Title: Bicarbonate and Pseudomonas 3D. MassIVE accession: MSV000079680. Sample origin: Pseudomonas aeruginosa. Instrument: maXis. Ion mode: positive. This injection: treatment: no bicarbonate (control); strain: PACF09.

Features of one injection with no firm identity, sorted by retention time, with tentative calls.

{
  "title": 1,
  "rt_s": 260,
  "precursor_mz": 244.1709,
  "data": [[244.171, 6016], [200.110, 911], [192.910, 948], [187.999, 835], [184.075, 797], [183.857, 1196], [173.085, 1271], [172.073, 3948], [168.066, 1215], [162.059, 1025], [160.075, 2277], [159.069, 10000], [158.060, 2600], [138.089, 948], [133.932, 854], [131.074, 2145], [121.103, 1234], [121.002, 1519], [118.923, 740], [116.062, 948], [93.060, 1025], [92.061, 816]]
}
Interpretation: Ion C16H22NO+, likely [M+H]+ of C16H21NO; structure open.
Assigned peaks: 244.171 C16H22NO+ (precursor); 160.075 C10H10NO+; 159.069 C10H9NO+•; 158.060 C10H8NO+
Candidates for C16H21NO [M+H]+, with the chance of each: HHQ, CCCCCCCc1cc(=O)c2ccccc2[nH]1 0.05; 2-(5-methylhexyl)-1H-quinolin-4-one, CC(C)CCCCc1cc(=O)c2ccccc2[nH]1 0.05; other 0.90

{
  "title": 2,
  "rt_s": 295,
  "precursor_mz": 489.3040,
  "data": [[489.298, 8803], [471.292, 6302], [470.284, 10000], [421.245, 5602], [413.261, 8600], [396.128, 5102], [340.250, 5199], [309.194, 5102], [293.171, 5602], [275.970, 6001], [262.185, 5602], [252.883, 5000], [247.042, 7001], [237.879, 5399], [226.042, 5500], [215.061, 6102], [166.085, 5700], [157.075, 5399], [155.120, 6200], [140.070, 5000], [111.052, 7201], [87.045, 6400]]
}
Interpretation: Ion formula probably C26H43NNaO6+. The selected precursor is its M+1 isotope peak.

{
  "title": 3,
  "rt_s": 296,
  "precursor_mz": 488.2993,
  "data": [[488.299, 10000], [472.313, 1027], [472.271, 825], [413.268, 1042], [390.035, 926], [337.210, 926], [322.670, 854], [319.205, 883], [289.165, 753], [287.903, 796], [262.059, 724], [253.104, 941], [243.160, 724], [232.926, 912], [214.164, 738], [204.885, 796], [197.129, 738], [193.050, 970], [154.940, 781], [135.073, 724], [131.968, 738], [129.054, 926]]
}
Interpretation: Ion formula probably C26H43NNaO6+. A better scan would help confirm this.

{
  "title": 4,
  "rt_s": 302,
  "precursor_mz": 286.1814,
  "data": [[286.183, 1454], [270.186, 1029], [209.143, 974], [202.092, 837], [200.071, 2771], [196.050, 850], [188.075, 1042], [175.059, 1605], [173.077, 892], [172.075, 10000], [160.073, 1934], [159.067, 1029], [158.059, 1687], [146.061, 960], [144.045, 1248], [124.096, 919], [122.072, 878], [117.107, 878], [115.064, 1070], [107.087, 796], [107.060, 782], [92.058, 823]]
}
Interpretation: Ion C18H24NO2+, likely [M+H]+ of C18H23NO2; structure open.
Assigned peaks: 286.183 C18H24NO2+ (precursor); 200.071 C12H10NO2+; 172.075 C11H10NO+; 159.067 C10H9NO+•; 158.059 C10H8NO+; 144.045 C9H6NO+
Candidates for C18H23NO2 [M+H]+, with the chance of each: 1-hydroxy-2-(non-1-en-1-yl)quinolin-4-one, CCCCCCCC=Cc1cc(=O)c2ccccc2n1O 0.06; CC(=O)CCCCCCCc1cc(=O)c2ccccc2[nH]1 0.05; other 0.89

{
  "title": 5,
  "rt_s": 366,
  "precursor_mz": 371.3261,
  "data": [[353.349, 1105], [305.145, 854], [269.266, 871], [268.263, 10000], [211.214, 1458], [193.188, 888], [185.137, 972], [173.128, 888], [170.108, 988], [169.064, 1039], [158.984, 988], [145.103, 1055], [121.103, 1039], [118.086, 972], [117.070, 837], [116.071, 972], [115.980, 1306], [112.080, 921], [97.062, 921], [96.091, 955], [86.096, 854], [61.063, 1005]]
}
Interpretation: The ion is C21H43N2O3+. A better scan would help confirm this.
Assigned peaks: 268.263 C17H34NO+; 173.128 C8H17N2O2+; 118.086 C5H12NO2+; 117.070 C9H9+; 116.071 C5H10NO2+; 86.096 C5H12N+

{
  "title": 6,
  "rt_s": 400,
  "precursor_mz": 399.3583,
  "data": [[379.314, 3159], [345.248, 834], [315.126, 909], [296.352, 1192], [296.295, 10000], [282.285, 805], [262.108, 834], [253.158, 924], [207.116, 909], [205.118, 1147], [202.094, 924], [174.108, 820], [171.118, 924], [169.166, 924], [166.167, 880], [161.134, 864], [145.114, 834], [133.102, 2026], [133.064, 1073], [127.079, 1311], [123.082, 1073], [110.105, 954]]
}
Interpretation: Ion formula probably C23H47N2O3+. Class: Carboxylic acids and derivatives.
Assigned peaks: 296.295 C19H38NO+; 133.102 C10H13+; 133.064 C9H9O+; 123.082 C8H11O+
Candidates for C23H46N2O3 [M+H]+, with the chance of each: pendecamaine, CCCCCCCCCCCCCCCC(=O)NCCC[N+](C)(C)CC(=O)[O-] 0.50; other 0.50

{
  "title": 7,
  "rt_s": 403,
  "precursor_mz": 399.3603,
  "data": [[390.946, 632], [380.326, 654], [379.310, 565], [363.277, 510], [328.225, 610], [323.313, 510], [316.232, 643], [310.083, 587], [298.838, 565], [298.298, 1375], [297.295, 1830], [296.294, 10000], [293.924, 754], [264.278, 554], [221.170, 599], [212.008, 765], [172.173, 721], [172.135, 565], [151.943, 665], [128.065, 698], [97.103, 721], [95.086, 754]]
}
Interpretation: Ion C23H47N2O3+, likely [M+H]+ of C23H46N2O3; structure open.
Assigned peaks: 296.294 C19H38NO+; 95.086 C7H11+
Candidates for C23H46N2O3 [M+H]+, with the chance of each: pendecamaine, CCCCCCCCCCCCCCCC(=O)NCCC[N+](C)(C)CC(=O)[O-] 0.50; other 0.50

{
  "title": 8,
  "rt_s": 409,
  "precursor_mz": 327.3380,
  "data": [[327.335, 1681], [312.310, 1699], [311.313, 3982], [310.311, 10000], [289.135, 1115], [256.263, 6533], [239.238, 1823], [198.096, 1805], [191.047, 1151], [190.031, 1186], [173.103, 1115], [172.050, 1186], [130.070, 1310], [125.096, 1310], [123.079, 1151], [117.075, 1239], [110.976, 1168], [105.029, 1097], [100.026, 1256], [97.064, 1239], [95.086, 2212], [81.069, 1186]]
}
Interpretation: Ion C20H43N2O+, likely [M+H]+ of C20H42N2O; structure open. Much of the strong signal is not assigned to this ion.

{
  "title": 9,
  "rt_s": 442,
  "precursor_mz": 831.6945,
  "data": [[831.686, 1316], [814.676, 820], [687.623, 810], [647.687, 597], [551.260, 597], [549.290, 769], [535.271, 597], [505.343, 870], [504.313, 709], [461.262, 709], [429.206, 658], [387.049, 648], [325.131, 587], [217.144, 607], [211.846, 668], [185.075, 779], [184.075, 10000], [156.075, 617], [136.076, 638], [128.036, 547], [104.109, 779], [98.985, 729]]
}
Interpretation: Ion formula probably C47H96N2O7P+.
Assigned peaks: 505.343 C25H50N2O6P+; 184.075 C12H10NO+; 136.076 C8H10NO+; 98.985 H4O4P+

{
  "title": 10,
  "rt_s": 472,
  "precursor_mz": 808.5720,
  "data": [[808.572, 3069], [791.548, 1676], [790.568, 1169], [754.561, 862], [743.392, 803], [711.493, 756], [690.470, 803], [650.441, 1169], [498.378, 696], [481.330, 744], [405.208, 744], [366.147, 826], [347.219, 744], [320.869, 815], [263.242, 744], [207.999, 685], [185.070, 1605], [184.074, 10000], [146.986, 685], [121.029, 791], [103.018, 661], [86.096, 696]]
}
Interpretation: Ion C42H83NO11P+, likely [M+H]+ of C42H82NO11P; structure open. Class: Glycerophospholipids.
Assigned peaks: 808.572 C42H83NO11P+ (precursor); 791.548 C42H80O11P+; 754.561 C39H81NO10P+; 711.493 C40H72O8P+; 690.470 C36H69NO9P+; 650.441 C33H65NO9P+; 498.378 C28H52NO6+; 481.330 C24H50O7P+; 347.219 C21H31O4+; 207.999 C5H7NO6P+; 121.029 C7H5O2+; 86.096 C5H12N+
Candidates, with the chance of each: CCCCCCCCCCCCCCCC(=O)OCC(COP(=O)([O-])OCC[N+](C)(C)C)OC(=O)CCCCCCCC1OOC(CCCCCCCC)O1 as [M+H]+ 0.38; CCCCCCCCCCCCCCCC(=O)OCC(COP(=O)(O)OCC[N+](C)(C)C)OC(=O)CCCCCCCC1OOOC1CCCCCCCC as [M]+ 0.08; other 0.54

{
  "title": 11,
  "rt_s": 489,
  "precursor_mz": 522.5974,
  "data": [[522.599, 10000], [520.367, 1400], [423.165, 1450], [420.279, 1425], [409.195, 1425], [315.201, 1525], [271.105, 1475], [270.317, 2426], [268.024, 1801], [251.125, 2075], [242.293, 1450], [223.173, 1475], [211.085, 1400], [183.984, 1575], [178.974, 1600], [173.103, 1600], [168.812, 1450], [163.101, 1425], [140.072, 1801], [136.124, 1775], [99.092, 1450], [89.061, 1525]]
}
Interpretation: Ion formula probably C36H76N+. Much of the strong signal is not assigned to this ion.

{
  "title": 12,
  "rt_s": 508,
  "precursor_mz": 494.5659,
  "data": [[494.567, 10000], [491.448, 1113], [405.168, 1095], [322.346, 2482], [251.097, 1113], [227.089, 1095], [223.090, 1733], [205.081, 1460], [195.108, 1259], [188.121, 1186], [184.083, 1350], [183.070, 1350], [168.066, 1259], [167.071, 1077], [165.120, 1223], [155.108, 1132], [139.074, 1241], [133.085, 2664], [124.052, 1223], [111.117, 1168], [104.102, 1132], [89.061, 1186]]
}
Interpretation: Ion formula probably C34H72N+. Much of the strong signal is not assigned to this ion.

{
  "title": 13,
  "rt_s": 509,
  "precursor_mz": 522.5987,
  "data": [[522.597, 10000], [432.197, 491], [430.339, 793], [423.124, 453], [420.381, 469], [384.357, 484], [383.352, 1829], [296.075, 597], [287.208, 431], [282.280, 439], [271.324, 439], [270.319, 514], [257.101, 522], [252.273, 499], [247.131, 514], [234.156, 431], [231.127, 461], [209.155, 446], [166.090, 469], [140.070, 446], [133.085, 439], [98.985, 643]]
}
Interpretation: Ion formula probably C36H76N+. A better scan would help confirm this.

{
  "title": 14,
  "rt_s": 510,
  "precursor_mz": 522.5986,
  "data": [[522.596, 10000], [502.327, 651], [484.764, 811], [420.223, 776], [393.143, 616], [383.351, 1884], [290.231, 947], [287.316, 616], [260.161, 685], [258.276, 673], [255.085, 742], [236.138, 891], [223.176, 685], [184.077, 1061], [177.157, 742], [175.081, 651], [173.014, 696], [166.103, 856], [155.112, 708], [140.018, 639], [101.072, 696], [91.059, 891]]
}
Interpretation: Ion formula probably C36H76N+. A better scan would help confirm this.

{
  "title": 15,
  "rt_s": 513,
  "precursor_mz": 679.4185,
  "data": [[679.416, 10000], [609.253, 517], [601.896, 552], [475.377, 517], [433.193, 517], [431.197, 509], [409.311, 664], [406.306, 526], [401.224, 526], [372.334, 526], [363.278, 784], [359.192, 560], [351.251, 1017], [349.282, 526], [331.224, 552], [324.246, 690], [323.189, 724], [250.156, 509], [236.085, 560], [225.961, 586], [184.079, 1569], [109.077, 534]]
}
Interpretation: Ion formula probably C39H60NaO8+. This ion alone may not settle the call.

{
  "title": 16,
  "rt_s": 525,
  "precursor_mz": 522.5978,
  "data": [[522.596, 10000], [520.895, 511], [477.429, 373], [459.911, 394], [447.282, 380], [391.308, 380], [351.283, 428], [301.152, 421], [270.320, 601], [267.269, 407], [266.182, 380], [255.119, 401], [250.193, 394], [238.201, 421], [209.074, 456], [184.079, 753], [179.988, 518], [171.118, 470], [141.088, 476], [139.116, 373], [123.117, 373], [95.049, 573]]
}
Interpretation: Ion formula probably C36H76N+.

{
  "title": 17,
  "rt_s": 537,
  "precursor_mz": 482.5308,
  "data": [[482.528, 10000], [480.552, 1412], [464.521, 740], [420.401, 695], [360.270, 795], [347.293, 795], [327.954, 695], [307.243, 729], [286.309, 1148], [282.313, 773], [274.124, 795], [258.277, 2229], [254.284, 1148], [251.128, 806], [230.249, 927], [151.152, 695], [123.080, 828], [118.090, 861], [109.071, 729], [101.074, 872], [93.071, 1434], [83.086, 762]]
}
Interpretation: Mass differences fit H2O to 464.521. By mass alone: 83.086 C6H11+. No formula scored well. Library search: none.

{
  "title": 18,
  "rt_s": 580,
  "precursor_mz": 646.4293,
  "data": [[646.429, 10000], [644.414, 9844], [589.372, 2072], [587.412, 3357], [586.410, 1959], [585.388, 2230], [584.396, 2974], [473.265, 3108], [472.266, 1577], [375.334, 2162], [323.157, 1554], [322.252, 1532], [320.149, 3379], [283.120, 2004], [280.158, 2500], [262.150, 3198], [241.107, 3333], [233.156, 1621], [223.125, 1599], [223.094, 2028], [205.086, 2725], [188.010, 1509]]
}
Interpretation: Mass differences fit C2H4O2 to 586.410. No formula scored well. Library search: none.

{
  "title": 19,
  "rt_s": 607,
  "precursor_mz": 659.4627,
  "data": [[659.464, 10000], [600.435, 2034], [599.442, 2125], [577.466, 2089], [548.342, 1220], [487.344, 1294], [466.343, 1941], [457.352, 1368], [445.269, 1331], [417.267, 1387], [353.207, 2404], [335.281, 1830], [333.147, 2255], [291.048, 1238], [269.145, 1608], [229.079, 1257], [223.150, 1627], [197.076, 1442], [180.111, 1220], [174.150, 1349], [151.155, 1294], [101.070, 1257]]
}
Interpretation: Ion formula probably C36H64N2NaO7+. The call may need more than this one scan.
Assigned peaks: 659.464 C36H64N2NaO7+ (precursor); 600.435 C35H61NaO6+•; 487.344 C30H47O5+; 466.343 C29H47NaO3+•; 445.269 C23H38N2NaO5+; 269.145 C11H22N2NaO4+; 229.079 C7H14N2NaO5+; 197.076 C5H13N2O6+; 101.070 C4H9N2O+

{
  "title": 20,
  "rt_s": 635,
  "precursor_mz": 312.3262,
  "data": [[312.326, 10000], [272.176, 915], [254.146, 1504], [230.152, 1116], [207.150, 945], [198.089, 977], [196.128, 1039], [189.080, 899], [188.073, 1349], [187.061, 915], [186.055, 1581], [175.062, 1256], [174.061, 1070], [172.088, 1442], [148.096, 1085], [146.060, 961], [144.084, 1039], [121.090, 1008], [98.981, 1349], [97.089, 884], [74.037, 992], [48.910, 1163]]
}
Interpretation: Ion formula probably C20H42NO+. A better scan would help confirm this. Much of the strong signal is not assigned to this ion.

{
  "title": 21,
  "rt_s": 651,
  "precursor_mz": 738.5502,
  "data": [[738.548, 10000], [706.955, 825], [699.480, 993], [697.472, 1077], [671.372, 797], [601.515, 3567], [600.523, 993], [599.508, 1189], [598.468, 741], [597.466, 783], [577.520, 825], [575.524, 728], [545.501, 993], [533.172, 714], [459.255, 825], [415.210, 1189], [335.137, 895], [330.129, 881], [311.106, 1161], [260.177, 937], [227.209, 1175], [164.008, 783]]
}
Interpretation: Likely the lipid HexCer 34:1;O3 (C40H77NO9, [M+Na]+). This ion alone may not settle the call.
Assigned peaks: 738.548 C40H77NNaO9+ (precursor); 600.523 C35H70NO6+; 597.466 C33H66NaO7+; 575.524 C34H71O6+; 260.177 C17H24O2+•

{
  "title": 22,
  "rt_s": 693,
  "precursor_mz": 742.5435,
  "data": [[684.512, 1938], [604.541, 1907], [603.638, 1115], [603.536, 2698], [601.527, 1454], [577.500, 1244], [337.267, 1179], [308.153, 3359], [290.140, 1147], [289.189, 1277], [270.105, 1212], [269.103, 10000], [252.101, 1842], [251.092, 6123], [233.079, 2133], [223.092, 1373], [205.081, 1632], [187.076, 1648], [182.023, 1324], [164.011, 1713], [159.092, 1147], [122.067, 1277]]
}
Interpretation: Ion formula probably C41H77NO8P+. A better scan would help confirm this.
Assigned peaks: 684.512 C39H73O7P+•; 603.536 C39H71O4+; 290.140 C16H20NO4+; 251.092 C13H15O5+; 187.076 C12H11O2+; 164.011 C4H7NO4P+
